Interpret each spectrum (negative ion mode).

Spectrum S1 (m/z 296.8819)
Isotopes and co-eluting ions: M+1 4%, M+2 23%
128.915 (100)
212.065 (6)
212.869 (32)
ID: Likely inorganic or metal-containing ion. This scan alone may not settle the call. Retention 5.6 min. Collision energy 35.

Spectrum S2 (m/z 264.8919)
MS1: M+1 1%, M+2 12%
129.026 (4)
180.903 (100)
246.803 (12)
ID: Likely inorganic or metal-containing ion. Retention 5.6 min. Collision energy 35.

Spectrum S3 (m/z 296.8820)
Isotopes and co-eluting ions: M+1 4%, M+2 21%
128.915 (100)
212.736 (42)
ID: Likely inorganic or metal-containing ion. This scan alone may not settle the call. Retention 5.6 min. Collision energy 35.

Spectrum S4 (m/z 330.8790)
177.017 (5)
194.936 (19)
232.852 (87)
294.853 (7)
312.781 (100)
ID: Likely inorganic or metal-containing ion. Retention 5.7 min. Collision energy 35.

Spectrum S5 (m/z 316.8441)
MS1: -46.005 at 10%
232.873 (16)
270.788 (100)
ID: Likely inorganic or metal-containing ion. This scan alone may not settle the call. Retention 5.4 min. Collision energy 35.

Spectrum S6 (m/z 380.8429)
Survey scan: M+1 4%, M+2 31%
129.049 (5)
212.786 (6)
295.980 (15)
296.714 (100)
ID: Likely inorganic or metal-containing ion. Retention 5.6 min. Collision energy 35.

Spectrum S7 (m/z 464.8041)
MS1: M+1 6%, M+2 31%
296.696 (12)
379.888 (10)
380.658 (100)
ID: Likely inorganic or metal-containing ion. Retention 5.5 min. Collision energy 35.

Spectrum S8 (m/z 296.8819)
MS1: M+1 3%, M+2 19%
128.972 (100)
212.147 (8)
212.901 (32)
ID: Likely inorganic or metal-containing ion. This scan alone may not settle the call. Retention 5.5 min. Collision energy 35.

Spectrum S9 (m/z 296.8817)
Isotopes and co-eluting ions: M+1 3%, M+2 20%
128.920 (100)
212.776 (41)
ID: Likely inorganic or metal-containing ion. Retention 5.5 min. Collision energy 35.

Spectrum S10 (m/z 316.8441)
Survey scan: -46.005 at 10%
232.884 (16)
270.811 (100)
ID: Likely inorganic or metal-containing ion. This scan alone may not settle the call. Retention 5.4 min. Collision energy 35.

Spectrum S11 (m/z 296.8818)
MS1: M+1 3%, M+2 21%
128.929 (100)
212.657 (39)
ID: Likely inorganic or metal-containing ion. This scan alone may not settle the call. Retention 5.6 min. Collision energy 35.

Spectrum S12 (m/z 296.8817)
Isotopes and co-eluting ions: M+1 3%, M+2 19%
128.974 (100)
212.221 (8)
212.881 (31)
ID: Likely inorganic or metal-containing ion. This scan alone may not settle the call. Retention 5.5 min. Collision energy 35.

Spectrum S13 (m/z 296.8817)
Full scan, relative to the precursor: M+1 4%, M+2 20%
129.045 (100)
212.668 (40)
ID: Likely inorganic or metal-containing ion. This scan alone may not settle the call. Retention 5.5 min. Collision energy 35.

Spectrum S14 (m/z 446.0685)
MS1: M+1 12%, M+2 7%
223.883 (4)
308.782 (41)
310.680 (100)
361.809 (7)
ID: Likely inorganic or metal-containing ion. Retention 5.3 min. Collision energy 35.

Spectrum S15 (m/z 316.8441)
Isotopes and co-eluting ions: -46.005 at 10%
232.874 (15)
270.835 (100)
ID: Likely inorganic or metal-containing ion. This scan alone may not settle the call. Retention 5.4 min. Collision energy 35.

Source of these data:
Listed for the study as a whole: Jatropha curcas, blank sample
Instrument: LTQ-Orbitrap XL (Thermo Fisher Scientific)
Sample metadata: tissue: fruit; organism: Jatropha curcas; dev stage: stage 2; isolate: KDRI2022_SE15_JC0002
Study: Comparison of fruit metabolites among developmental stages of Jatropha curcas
